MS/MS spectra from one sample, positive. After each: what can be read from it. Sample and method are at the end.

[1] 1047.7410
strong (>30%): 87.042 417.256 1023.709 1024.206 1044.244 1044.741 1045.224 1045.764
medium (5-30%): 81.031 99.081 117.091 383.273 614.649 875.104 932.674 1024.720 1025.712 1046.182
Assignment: Small ions: 117.091 C6H13O2+, 99.081 C6H11O+. Eluted at 10.5 min.

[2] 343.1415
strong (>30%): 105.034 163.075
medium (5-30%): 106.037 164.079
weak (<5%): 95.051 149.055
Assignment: Formula candidates: C16H24ClN2O4+, score 0.09. Eluted at 12.2 min.

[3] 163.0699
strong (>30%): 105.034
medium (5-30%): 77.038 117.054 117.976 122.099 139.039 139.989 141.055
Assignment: Small ions: 117.054 C5H9O3+. Eluted at 12.6 min.

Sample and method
Organism or sample type: Homo sapiens
Mass spectrometer: maXis
Material: feces
Title: Danone fermentation study
